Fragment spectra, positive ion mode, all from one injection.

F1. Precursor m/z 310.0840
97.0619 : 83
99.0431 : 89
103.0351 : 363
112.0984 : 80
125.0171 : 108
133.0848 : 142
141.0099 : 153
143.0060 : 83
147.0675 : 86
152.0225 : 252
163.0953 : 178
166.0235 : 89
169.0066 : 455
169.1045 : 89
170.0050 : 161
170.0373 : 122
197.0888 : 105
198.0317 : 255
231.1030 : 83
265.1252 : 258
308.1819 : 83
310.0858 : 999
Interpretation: Small ions: 166.0235 C6H4N3O3+. Formula: undetermined. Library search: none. Retention time: 136 s.

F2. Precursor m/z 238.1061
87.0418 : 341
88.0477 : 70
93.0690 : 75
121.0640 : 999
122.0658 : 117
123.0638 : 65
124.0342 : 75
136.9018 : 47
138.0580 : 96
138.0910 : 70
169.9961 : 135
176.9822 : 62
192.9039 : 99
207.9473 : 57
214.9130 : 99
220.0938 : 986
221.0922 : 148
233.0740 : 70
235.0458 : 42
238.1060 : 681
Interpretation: Mass differences fit H2O to 220.0938. Small ions: 138.0910 C8H12NO+, 121.0640 C8H9O+, 93.0690 C7H9+. Formula: undetermined. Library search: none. Retention time: 137 s.

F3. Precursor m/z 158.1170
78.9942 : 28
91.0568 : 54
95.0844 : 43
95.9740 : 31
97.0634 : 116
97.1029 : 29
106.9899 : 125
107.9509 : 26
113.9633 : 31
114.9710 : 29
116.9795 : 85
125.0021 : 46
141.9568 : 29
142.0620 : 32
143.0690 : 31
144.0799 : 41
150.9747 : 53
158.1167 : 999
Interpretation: Ion formula C8H16NO2+; adduct and structure open. This scan alone may not settle the call. Retention time: 137 s.

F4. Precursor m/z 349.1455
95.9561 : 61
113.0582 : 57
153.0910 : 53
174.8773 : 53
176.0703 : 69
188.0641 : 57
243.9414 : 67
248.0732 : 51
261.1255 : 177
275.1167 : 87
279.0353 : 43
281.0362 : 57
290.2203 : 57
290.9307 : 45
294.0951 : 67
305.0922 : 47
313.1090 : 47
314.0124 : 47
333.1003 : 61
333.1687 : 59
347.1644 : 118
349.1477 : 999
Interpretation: Small ions: 153.0910 C9H13O2+. Formula: undetermined. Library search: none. Retention time: 140 s.

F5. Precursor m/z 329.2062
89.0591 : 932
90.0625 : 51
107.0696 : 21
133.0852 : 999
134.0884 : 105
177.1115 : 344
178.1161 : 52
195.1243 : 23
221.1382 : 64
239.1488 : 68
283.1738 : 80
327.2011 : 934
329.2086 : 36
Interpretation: Small ions: 133.0852 C6H13O3+, 89.0591 C4H9O2+. Often a marker: 133.0852 (polyethylene glycol unit), 89.0591 (polyethylene glycol unit); isomers are possible. Formula: undetermined. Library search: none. Retention time: 142 s.

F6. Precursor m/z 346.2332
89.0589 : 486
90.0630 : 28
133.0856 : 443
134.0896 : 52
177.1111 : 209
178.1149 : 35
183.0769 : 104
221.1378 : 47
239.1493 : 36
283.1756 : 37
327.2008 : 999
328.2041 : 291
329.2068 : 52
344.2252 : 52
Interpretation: Small ions: 133.0856 C6H13O3+, 89.0589 C4H9O2+. Often a marker: 133.0856 (polyethylene glycol unit), 89.0589 (polyethylene glycol unit); isomers are possible. Formula: undetermined. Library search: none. Retention time: 142 s.

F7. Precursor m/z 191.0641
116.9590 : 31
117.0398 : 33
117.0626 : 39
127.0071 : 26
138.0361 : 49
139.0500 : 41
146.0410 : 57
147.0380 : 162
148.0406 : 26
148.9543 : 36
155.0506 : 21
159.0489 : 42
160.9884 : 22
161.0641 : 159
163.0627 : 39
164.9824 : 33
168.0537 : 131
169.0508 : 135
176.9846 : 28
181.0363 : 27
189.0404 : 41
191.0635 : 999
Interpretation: Mass differences fit CH3NO to 146.0410, C2H2O3 to 117.0626. Formula: undetermined. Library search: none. Retention time: 143 s.

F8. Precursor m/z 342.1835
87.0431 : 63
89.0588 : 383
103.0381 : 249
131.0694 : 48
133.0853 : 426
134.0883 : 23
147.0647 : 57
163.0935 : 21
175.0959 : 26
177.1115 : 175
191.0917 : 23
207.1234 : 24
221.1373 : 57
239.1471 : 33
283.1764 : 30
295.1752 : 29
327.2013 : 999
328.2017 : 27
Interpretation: Reads as magnesium adduct ion (MgC18H28N3S+). Estimated probability 0.64. Retention time: 143 s.

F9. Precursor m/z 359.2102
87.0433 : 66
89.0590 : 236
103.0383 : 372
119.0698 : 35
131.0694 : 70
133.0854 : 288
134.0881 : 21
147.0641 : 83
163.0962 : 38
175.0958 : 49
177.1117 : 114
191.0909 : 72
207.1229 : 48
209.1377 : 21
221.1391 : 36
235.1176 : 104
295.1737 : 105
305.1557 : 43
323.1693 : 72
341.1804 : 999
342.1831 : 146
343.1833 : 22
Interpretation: Reads as magnesium adduct ion (MgC17H35O4S+). Estimated probability 0.81. Retention time: 144 s.

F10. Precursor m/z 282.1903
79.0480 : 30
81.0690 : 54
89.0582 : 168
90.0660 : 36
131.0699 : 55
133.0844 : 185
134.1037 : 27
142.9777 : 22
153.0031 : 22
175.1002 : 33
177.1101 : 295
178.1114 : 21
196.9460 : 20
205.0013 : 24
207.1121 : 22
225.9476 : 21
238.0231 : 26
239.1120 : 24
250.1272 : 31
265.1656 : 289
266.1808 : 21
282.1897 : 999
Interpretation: Ion formula probably C12H28NO6+. This scan alone may not settle the call. Retention time: 147 s.

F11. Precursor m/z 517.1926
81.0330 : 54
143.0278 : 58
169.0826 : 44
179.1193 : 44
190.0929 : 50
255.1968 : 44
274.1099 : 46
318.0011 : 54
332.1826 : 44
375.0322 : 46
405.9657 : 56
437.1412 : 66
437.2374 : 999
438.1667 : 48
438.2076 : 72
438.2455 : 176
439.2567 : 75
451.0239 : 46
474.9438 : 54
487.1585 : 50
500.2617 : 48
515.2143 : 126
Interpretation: Ion formula probably C18H38NaO13S+. Another ion of the same compound would help confirm this. Retention time: 148 s.

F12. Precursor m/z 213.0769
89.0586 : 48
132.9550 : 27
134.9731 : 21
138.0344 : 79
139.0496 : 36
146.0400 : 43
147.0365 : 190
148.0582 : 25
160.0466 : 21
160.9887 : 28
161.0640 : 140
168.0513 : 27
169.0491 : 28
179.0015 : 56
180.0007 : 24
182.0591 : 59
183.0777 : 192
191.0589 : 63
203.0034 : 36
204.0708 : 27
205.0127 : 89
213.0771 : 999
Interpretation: Small ions: 169.0491 C8H9O4+. Formula: undetermined. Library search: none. Retention time: 151 s.

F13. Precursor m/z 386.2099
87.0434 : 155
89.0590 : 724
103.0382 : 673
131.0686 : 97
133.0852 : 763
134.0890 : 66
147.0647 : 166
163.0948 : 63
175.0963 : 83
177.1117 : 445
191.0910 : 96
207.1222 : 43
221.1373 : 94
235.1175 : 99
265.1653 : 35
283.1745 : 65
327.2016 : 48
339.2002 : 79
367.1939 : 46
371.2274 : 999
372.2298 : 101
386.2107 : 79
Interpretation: Reads as magnesium adduct ion (MgC13H34N2O9+). Estimated probability 0.74. Retention time: 153 s.

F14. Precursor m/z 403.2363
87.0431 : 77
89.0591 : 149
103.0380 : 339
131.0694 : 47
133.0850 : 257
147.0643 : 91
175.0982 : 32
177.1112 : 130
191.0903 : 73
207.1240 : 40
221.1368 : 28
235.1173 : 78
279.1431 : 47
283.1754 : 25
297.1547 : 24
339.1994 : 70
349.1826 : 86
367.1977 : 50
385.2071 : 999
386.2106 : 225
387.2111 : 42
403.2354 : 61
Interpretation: Reads as magnesium adduct ion (MgC14H36N4O6Na+). Estimated probability 0.73. Retention time: 153 s.

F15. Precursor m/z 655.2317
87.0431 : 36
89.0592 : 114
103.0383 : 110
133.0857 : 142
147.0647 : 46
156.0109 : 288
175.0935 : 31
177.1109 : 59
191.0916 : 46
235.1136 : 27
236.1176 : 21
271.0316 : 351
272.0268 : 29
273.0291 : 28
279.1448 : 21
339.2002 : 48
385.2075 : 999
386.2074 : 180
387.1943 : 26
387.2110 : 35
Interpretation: Small ions: 133.0857 C6H13O3+, 103.0383 C4H7O3+, 89.0592 C4H9O2+. Formula: undetermined. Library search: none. Retention time: 153 s.

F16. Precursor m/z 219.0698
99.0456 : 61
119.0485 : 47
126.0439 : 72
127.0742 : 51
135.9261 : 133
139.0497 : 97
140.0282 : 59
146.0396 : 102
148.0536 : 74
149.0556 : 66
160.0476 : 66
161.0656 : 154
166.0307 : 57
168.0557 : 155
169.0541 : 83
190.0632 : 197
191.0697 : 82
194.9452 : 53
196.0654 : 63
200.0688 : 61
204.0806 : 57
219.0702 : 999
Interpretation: Formula: undetermined. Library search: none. Retention time: 155 s.

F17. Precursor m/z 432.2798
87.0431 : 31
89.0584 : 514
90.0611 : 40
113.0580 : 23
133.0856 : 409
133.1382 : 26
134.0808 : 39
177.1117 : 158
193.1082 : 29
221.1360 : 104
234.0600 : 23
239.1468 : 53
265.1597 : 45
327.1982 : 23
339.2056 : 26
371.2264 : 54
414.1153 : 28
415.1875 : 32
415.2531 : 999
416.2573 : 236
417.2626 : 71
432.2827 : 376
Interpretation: Likely Nonaethylene glycol, OCCOCCOCCOCCOCCOCCOCCOCCOCCO (C18H38O10, [M+NH4]+). Estimated probability 0.85. Retention time: 156 s.
Assigned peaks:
  m/z 415.2531 C18H39O10+
  m/z 371.2264 C16H35O9+
  m/z 177.1117 C8H17O4+
  m/z 133.0856 C6H13O3+
Structure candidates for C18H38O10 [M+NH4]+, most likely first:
  Nonaethylene glycol, OCCOCCOCCOCCOCCOCCOCCOCCOCCO 0.85
  not listed 0.15

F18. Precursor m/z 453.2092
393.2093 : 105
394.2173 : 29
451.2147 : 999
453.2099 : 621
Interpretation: Ion formula C18H38KO10+; adduct and structure open. Another ion of the same compound would help confirm this. Much of the strong signal is not assigned to this ion. Retention time: 158 s.

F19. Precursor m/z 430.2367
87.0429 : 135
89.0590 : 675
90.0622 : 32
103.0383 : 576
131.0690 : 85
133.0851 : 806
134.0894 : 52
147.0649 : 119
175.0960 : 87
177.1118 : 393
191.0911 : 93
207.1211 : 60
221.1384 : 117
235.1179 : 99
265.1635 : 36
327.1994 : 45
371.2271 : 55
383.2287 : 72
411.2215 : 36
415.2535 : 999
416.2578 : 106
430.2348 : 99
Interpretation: Small ions: 147.0649 C6H11O4+, 133.0851 C6H13O3+, 103.0383 C4H7O3+, 89.0590 C4H9O2+. Often a marker: 133.0851 (polyethylene glycol unit), 89.0590 (polyethylene glycol unit); isomers are possible. Formula: undetermined. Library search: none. Retention time: 160 s.

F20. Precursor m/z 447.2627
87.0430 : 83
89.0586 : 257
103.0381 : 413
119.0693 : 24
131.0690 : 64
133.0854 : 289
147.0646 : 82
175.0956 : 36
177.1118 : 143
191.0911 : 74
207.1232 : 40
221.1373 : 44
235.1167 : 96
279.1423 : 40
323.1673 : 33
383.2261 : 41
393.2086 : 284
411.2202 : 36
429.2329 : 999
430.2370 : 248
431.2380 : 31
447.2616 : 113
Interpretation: Small ions: 147.0646 C6H11O4+, 133.0854 C6H13O3+, 103.0381 C4H7O3+. Often a marker: 133.0854 (polyethylene glycol unit); isomers are possible. Formula: undetermined. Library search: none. Retention time: 160 s.

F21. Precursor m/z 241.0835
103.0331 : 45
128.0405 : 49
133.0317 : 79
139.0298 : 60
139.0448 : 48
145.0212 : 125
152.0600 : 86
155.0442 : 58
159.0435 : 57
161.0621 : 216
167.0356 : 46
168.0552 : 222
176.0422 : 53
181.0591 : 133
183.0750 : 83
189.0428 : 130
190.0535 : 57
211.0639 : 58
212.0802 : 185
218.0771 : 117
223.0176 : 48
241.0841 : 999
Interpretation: Small ions: 168.0552 C10H6N3+. Formula: undetermined. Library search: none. Retention time: 161 s.

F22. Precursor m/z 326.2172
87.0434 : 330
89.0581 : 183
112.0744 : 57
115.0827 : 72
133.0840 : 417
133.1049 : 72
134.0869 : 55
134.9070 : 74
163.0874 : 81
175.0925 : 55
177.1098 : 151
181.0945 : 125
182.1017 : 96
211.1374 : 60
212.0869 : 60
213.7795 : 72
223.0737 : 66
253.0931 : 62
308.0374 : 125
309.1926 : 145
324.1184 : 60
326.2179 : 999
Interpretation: Ion formula C14H32NO7+; adduct and structure open. This scan alone may not settle the call. Retention time: 161 s.

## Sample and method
Source: Homo sapiens
MS platform: maXis impact HD
Sample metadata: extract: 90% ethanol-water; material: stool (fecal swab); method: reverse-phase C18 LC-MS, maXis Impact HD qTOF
Dataset: American Gut Phase 1 - Metabolomics
Keywords: human, stool, fecal, metabolome
